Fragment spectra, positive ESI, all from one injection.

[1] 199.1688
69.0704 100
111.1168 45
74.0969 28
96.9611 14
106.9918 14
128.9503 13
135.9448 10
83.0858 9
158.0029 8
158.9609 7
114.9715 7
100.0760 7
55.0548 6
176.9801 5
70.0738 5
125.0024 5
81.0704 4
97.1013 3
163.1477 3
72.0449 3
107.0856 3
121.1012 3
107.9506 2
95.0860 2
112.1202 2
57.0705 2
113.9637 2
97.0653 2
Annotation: Ion formula probably C12H23O2+. A better scan would help confirm this. RT = 433 s.
Assigned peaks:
  111.1168 C8H15+ loss of C4H8O2
  83.0858 C6H11+ loss of C6H12O2
  81.0704 C6H9+ loss of C6H14O2
  69.0704 C5H9+ loss of C7H14O2
  55.0548 C4H7+ loss of C8H16O2

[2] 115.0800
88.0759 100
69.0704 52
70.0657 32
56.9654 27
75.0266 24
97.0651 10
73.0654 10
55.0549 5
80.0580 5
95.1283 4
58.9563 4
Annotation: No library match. No confident formula. RT = 434 s

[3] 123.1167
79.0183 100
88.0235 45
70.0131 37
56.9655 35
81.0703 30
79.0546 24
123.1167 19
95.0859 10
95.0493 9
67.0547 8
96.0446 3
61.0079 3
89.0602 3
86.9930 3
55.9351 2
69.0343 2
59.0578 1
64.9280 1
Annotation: Ion formula probably C9H15+. Much of the strong signal is not assigned to this ion. RT = 434 s

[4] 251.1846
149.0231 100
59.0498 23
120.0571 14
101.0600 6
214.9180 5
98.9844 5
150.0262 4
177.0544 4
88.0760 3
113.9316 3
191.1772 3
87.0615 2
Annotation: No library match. No confident formula. Small ions: 59.0498 C3H7O+. RT = 435 s

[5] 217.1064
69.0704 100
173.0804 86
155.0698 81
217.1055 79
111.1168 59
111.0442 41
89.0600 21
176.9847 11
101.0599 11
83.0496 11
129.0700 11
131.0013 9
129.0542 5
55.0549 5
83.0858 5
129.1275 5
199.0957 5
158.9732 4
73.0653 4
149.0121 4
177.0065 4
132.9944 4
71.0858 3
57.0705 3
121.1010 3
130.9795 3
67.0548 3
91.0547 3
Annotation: Likely formula C10H16O5 ([M+H]+, ion C10H17O5+). RT = 435 s.
Assigned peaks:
  217.1055 C10H17O5+ (precursor)
  199.0957 C10H15O4+ loss of H2O
  173.0804 C8H13O4+ loss of C2H4O
  155.0698 C8H11O3+ loss of C2H6O2
  129.1275 C8H17O+ loss of C2O4
  129.0542 C6H9O3+ loss of C4H8O2
  111.1168 C8H15+ loss of C2H2O5
  111.0442 C6H7O2+ loss of C4H10O3
  101.0599 C5H9O2+ loss of C5H8O3
  89.0600 C4H9O2+ loss of C6H8O3
  83.0858 C6H11+ loss of C4H6O5
  83.0496 C5H7O+ loss of C5H10O4
  73.0653 C4H9O+ loss of C6H8O4
  69.0704 C5H9+ loss of C5H8O5
  55.0549 C4H7+ loss of C6H10O5
Ranked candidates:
  30% Lactone G (AA-DEG), O=C1CCCCC(=O)OCCOCCO1 as [M+H]+
  10% bis(2-hydroxyethyl) hexanedioate, O=C(CCCCC(=O)OCCO)OCCO as [M+H-H2O]+
  3% 6-[2-(2-hydroxyethoxy)ethoxy]-6-oxohexanoic acid, O=C(O)CCCCC(=O)OCCOCCO as [M+H-H2O]+
  57% other

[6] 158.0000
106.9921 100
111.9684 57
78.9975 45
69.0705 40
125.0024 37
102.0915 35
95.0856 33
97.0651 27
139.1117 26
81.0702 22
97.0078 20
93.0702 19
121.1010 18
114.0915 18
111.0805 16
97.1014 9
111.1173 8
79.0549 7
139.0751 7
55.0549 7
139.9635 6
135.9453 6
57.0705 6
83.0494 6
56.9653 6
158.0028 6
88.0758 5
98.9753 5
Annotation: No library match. No confident formula. RT = 436 s

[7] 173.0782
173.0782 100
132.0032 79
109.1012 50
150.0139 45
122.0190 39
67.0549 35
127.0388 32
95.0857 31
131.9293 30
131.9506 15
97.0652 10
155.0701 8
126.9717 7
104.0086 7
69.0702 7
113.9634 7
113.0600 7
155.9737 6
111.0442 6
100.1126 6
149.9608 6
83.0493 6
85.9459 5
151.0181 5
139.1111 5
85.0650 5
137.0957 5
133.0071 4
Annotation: Ion formula probably C6H14NaO4+. The call may need more than this one scan. Much of the strong signal is not assigned to this ion. RT = 437 s

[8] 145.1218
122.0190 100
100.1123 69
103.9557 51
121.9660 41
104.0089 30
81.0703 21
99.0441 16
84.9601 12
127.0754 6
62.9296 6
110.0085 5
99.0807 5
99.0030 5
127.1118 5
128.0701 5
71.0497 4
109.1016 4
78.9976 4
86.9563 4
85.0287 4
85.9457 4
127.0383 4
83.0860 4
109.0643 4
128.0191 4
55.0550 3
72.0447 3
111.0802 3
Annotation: Likely formula C8H16O2 ([M+H]+, ion C8H17O2+). Much of the strong signal is not assigned to this ion. RT = 438 s

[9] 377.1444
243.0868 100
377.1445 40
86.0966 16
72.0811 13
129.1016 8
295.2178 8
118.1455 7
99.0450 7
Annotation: Tentatively Riboflavin, Cc1cc2nc3c(=O)[nH]c(=O)nc-3n(CC(O)C(O)C(O)CO)c2cc1C (C17H20N4O6, [M+H]+). Likely class: Pteridines and derivatives. RT = 439 s.
Assigned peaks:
  377.1445 C17H21N4O6+ (precursor)
  129.1016 C6H13N2O+
  99.0450 C5H7O2+
  86.0966 C5H12N+
  72.0811 C4H10N+
Ranked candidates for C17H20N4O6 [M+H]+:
  69% Riboflavin, Cc1cc2nc3c(=O)[nH]c(=O)nc-3n(CC(O)C(O)C(O)CO)c2cc1C
  8% Cc1cc2nc(-c3nnco3)c(=O)n(CC(O)C(O)C(O)CO)c2cc1C
  7% Cc1cccc2c1nc1c(=O)n(C)c(=O)nc-1n2CC(O)C(O)C(O)CO
  6% Cc1cc2nc3[nH]c(=O)n(CC(O)C(O)C(O)CO)c(=O)c3nc2cc1C
  10% other

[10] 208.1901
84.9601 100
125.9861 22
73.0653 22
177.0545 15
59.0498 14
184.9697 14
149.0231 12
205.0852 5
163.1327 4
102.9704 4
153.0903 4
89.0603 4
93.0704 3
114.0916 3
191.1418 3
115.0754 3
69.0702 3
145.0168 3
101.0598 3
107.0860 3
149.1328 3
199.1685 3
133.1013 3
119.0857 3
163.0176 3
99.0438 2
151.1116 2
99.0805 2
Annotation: Ion formula probably C10H26NO3+. Much of the strong signal is not assigned to this ion. RT = 441 s

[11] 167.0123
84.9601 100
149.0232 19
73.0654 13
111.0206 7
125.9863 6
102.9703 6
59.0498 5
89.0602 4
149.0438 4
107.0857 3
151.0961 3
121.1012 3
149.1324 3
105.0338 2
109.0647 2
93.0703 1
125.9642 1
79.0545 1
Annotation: Likely inorganic or metal-containing ion. A better scan would help confirm this. RT = 444 s

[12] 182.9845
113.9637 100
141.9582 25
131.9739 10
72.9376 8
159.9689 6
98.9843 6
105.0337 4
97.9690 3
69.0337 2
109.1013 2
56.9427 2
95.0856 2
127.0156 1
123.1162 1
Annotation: Likely inorganic or metal-containing ion. RT = 444 s

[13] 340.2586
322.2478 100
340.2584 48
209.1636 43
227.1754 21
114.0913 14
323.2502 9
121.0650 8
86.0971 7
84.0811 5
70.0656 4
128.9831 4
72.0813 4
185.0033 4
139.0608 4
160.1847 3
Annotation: Likely O=C1CCCCCNC(=O)CCCCCNC(=O)CCCCCN1 (C18H33N3O3, [M+H]+). RT = 445 s.
Assigned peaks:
  340.2584 C18H34N3O3+ (precursor)
  322.2478 C18H32N3O2+ loss of H2O
  227.1754 C12H23N2O2+ loss of C6H11NO
  209.1636 C12H21N2O+ loss of C6H13NO2
  121.0650 C8H9O+
  114.0913 C6H12NO+
  86.0971 C5H12N+
  84.0811 C5H10N+
  72.0813 C4H10N+
  70.0656 C4H8N+
Ranked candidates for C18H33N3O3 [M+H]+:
  73% O=C1CCCCCNC(=O)CCCCCNC(=O)CCCCCN1
  27% other

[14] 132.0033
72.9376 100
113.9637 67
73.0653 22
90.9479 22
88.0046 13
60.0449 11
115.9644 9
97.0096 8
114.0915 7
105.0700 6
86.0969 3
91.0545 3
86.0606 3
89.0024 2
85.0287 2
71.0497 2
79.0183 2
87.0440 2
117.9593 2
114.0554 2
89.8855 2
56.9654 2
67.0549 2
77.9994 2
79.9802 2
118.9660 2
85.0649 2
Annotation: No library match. No confident formula. RT = 447 s

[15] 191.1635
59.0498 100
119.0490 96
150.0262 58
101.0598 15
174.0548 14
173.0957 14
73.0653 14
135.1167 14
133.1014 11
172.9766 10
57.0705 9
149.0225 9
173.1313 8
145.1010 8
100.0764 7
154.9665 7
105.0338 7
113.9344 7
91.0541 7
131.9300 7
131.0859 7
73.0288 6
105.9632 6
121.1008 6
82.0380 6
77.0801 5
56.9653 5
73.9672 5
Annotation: Ion formula probably C10H23O3+. Much of the strong signal is not assigned to this ion. RT = 448 s

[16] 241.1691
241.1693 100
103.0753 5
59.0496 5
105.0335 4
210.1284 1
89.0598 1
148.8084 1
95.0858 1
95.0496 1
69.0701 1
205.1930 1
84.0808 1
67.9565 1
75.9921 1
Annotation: The ion is C16H21N2+. A better scan would help confirm this. RT = 448 s

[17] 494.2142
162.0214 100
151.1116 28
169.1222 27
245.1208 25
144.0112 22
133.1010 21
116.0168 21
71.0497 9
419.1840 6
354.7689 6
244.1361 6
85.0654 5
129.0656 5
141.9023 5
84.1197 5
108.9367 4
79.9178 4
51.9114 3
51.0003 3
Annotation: Likely formula C20H35N3O9S ([M+H]+, ion C20H36N3O9S+). Likely class: Carboxylic acids and derivatives. RT = 448 s.
Assigned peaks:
  419.1840 C18H31N2O7S+ loss of C2H5NO2
  245.1208 C12H21O3S+
  244.1361 C12H22NO2S+
  169.1222 C10H17O2+
  162.0214 C5H8NO3S+
  151.1116 C10H15O+
  144.0112 C5H6NO2S+
  133.1010 C10H13+
  129.0656 C5H9N2O2+
  116.0168 C4H6NOS+
  85.0654 C5H9O+
  71.0497 C4H7O+
Ranked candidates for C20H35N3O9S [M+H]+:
  18% NC(CCC(=O)NC(CSC(CCCCCCCO)CC(=O)O)C(=O)NCC(=O)O)C(=O)O (in silico)
  82% other

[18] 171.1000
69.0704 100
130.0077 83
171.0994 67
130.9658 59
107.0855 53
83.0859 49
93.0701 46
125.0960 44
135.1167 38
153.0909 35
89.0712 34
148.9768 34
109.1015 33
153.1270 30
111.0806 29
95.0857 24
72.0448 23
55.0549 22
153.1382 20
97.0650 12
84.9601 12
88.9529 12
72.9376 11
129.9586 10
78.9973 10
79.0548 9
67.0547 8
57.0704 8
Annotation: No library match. No confident formula. Losses from the precursor: H2O to 153.0909, CH2O2 to 125.0960, CH2O2 + H2O to 107.0855. Small ions: 111.0806 C7H11O+, 109.1015 C8H13+, 107.0855 C8H11+, 97.0650 C6H9O+, 95.0857 C7H11+, 93.0701 C7H9+, 83.0859 C6H11+, 57.0704 C4H9+. RT = 449 s

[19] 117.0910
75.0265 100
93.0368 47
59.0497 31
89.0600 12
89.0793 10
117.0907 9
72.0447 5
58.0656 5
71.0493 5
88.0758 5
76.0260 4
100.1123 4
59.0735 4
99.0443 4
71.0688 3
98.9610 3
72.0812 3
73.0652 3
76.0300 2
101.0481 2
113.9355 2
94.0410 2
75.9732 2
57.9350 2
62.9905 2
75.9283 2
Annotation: Likely formula C6H12O2 ([M+H]+, ion C6H13O2+). Much of the strong signal is not assigned to this ion. RT = 450 s

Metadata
Organisms in the study include: Bacteria, Fungi
MS platform: Q Exactive Plus
Sample: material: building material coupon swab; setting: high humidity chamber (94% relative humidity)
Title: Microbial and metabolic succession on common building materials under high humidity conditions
